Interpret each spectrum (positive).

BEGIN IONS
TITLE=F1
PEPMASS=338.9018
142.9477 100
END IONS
Reads as inorganic or metal-containing ion.

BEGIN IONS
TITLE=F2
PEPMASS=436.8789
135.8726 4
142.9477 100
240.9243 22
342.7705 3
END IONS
Reads as inorganic or metal-containing ion.

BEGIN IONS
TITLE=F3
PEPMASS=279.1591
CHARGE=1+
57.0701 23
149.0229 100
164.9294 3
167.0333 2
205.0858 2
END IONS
Tentatively Dibutyl phthalate, CCCCOC(=O)c1ccccc1C(=O)OCCCC or a related isomer (C16H22O4, [M+H]+). Class: Benzene and substituted derivatives.
Chance of each structure for C16H22O4 [M+H]+: 0.55 Dibutyl phthalate, CCCCOC(=O)c1ccccc1C(=O)OCCCC; 0.11 Diisobutyl phthalate, CC(C)COC(=O)c1ccccc1C(=O)OCC(C)C; 0.34 none of these
Peaks: 57.0701 C4H9+; 149.0229 C8H5O3+

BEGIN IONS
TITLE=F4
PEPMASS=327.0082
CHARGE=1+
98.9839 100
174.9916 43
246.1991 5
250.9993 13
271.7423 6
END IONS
Best ion formula, uncertain: C9H19Cl3O4P+.
Chance of each structure for C9H18Cl3O4P [M+H]+: 0.39 Tris(2-chloropropyl) phosphate, CC(Cl)COP(=O)(OCC(C)Cl)OCC(C)Cl; 0.17 Tris(1-chloro-2-propyl)phosphate, CC(CCl)OP(=O)(OC(C)CCl)OC(C)CCl; 0.06 bis(1-chloropropan-2-yl) 2-chloropropyl phosphate, CC(Cl)COP(=O)(OC(C)CCl)OC(C)CCl; 0.04 1-chloropropan-2-yl bis(2-chloropropyl) phosphate, CC(Cl)COP(=O)(OCC(C)Cl)OC(C)CCl; 0.04 Tris(3-chloropropyl) phosphate, O=P(OCCCCl)(OCCCCl)OCCCCl; 0.30 none of these

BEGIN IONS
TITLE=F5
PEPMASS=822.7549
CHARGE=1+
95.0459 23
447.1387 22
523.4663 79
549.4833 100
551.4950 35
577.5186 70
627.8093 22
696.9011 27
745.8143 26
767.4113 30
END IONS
Composition C51H100NO6+; not identified further.

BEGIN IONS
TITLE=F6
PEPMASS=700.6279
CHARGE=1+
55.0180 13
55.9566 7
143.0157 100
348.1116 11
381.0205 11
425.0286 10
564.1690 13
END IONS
Best ion formula, uncertain: C42H86NO4S+.
Chance of each structure for C42H82O4S [M+NH4]+: 0.43 octadecyl 3-(3-octadecoxy-3-oxopropyl)sulfanylpropanoate, CCCCCCCCCCCCCCCCCCOC(=O)CCSCCC(=O)OCCCCCCCCCCCCCCCCCC; 0.57 none of these
Peaks: 55.0180 C3H3O+; 143.0157 C6H7O2S+

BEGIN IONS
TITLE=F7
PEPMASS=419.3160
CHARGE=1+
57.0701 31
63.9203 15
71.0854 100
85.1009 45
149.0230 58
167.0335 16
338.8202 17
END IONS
Formula candidates: C26H43O4+ 0.85. If right, neutral C26H42O4, [M+H]+. Under C26H43O4+: assigned ions: 167.0335 C8H7O4+, 149.0230 C8H5O3+, 85.1009 C6H13+, 71.0854 C5H11+, 57.0701 C4H9+.

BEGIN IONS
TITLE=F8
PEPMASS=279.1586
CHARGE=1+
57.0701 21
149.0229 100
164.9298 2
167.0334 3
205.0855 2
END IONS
Tentatively Dibutyl phthalate, CCCCOC(=O)c1ccccc1C(=O)OCCCC or a related isomer (C16H22O4, [M+H]+). Class: Benzene and substituted derivatives.
Chance of each structure for C16H22O4 [M+H]+: 0.55 Dibutyl phthalate, CCCCOC(=O)c1ccccc1C(=O)OCCCC; 0.11 Diisobutyl phthalate, CC(C)COC(=O)c1ccccc1C(=O)OCC(C)C; 0.34 none of these
Peaks: 57.0701 C4H9+; 149.0229 C8H5O3+

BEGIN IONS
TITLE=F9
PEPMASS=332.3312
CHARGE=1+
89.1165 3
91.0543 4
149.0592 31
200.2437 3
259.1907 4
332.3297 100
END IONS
Best ion formula, uncertain: C23H42N+. A better scan would help confirm this.

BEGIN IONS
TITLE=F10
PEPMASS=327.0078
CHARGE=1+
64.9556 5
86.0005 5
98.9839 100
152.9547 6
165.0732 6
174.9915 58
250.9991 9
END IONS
Best ion formula, uncertain: C9H19Cl3O4P+.
Chance of each structure for C9H18Cl3O4P [M+H]+: 0.39 Tris(2-chloropropyl) phosphate, CC(Cl)COP(=O)(OCC(C)Cl)OCC(C)Cl; 0.17 Tris(1-chloro-2-propyl)phosphate, CC(CCl)OP(=O)(OC(C)CCl)OC(C)CCl; 0.06 bis(1-chloropropan-2-yl) 2-chloropropyl phosphate, CC(Cl)COP(=O)(OC(C)CCl)OC(C)CCl; 0.04 1-chloropropan-2-yl bis(2-chloropropyl) phosphate, CC(Cl)COP(=O)(OCC(C)Cl)OC(C)CCl; 0.04 Tris(3-chloropropyl) phosphate, O=P(OCCCCl)(OCCCCl)OCCCCl; 0.30 none of these

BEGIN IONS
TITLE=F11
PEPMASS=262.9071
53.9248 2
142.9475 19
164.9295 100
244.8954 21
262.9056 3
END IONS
Reads as inorganic or metal-containing ion.

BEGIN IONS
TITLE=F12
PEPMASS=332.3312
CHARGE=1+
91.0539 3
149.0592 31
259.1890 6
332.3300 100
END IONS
Best ion formula, uncertain: C23H42N+.

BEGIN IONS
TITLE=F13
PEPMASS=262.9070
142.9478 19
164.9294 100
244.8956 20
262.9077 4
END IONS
Reads as inorganic or metal-containing ion.

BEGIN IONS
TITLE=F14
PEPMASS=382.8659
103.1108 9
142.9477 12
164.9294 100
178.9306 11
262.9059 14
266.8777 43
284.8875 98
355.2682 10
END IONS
Reads as inorganic or metal-containing ion.

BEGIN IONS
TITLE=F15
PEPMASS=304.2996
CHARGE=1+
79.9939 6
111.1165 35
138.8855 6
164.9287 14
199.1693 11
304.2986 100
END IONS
Composition C21H38N+; not identified further.

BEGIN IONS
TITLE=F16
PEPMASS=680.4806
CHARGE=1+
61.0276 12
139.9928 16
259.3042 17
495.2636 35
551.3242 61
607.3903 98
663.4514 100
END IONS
Likely Tris(2,4-di-tert-butylphenyl)phosphate, CC(C)(C)c1ccc(OP(=O)(Oc2ccc(C(C)(C)C)cc2C(C)(C)C)Oc2ccc(C(C)(C)C)cc2C(C)(C)C)c(C(C)(C)C)c1 (C42H63O4P, [M+NH4]+). Class: Organic phosphoric acids and derivatives.
Chance of each structure for C42H63O4P [M+NH4]+: 0.72 Tris(2,4-di-tert-butylphenyl)phosphate, CC(C)(C)c1ccc(OP(=O)(Oc2ccc(C(C)(C)C)cc2C(C)(C)C)Oc2ccc(C(C)(C)C)cc2C(C)(C)C)c(C(C)(C)C)c1; 0.04 tris(3,5-ditert-butylphenyl) phosphate, CC(C)(C)c1cc(OP(=O)(Oc2cc(C(C)(C)C)cc(C(C)(C)C)c2)Oc2cc(C(C)(C)C)cc(C(C)(C)C)c2)cc(C(C)(C)C)c1; 0.24 none of these
Peaks: 495.2636 C30H40O4P+; 551.3242 C34H48O4P+; 607.3903 C38H56O4P+ (C4H11N lost); 663.4514 C42H64O4P+ (NH3 lost)

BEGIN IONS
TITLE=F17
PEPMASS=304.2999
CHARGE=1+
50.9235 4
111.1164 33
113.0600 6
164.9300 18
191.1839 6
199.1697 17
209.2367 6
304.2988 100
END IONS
Best ion formula, uncertain: C21H38N+. A better scan would help confirm this.

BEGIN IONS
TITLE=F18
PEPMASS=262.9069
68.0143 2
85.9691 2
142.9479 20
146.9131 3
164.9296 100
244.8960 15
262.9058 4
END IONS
Reads as inorganic or metal-containing ion.

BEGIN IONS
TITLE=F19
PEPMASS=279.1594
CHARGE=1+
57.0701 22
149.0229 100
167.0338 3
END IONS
Tentatively Dibutyl phthalate, CCCCOC(=O)c1ccccc1C(=O)OCCCC or a related isomer (C16H22O4, [M+H]+). Class: Benzene and substituted derivatives.
Chance of each structure for C16H22O4 [M+H]+: 0.55 Dibutyl phthalate, CCCCOC(=O)c1ccccc1C(=O)OCCCC; 0.11 Diisobutyl phthalate, CC(C)COC(=O)c1ccccc1C(=O)OCC(C)C; 0.34 none of these
Peaks: 57.0701 C4H9+; 149.0229 C8H5O3+

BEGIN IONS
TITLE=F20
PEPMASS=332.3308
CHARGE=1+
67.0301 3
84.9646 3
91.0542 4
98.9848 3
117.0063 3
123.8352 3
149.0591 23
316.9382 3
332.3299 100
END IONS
Best ion formula, uncertain: C23H42N+. A better scan would help confirm this.

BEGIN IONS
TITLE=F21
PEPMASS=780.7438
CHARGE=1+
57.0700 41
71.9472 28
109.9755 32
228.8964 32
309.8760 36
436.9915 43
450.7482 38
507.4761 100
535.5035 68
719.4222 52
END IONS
Composition C49H98NO5+; not identified further. Much of the strong signal is not assigned to this ion.

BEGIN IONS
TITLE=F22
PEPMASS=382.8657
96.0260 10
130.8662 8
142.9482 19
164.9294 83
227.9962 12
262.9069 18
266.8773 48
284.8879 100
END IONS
Reads as inorganic or metal-containing ion.

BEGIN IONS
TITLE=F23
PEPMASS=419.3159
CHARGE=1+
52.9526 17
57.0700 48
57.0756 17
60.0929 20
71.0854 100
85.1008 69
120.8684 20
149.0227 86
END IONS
Formula candidates: C26H43O4+ 0.72. If right, neutral C26H42O4, [M+H]+. Under C26H43O4+: peaks explained: 149.0227 C8H5O3+, 85.1008 C6H13+, 71.0854 C5H11+, 57.0700 C4H9+.

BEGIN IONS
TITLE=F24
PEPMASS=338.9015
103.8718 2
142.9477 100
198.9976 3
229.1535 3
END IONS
Reads as inorganic or metal-containing ion.

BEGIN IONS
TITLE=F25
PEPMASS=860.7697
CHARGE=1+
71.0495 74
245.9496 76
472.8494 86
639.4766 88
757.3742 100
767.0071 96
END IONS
Best ion formula, uncertain: C54H102NO6+. Much of the strong signal is not assigned to this ion.

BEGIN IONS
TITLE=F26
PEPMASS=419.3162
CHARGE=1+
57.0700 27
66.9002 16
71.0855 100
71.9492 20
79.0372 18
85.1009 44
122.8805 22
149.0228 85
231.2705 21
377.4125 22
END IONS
Formula candidates: C26H43O4+ 0.47.

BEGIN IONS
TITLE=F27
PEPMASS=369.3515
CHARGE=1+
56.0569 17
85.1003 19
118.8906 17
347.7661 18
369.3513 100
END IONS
Composition C27H45+; not identified further. A better scan would help confirm this.

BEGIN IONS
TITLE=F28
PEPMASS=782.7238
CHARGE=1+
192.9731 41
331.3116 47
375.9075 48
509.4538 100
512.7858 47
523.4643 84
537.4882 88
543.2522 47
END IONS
Best ion formula, uncertain: C48H96NO6+.

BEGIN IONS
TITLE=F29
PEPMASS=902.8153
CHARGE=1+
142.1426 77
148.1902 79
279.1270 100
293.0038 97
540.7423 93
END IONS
Composition C57H108NO6+; not identified further. Much of the strong signal is not assigned to this ion.

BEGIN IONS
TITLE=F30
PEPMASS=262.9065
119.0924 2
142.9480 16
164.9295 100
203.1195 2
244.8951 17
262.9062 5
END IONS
Reads as inorganic or metal-containing ion.

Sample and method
Organism or sample type: Homo sapiens
MS platform: Thermo Q Exactive Orbitrap
Sample metadata: extract: butanol-methanol 1:1; strain: CWR22res; material: prostate cancer cells; genotype: empty vector control; condition: CWR22res_EV; chromatography: Reversed phase; Acquity CSH C18 (100 x 2.1mm, 1.7um)
Project: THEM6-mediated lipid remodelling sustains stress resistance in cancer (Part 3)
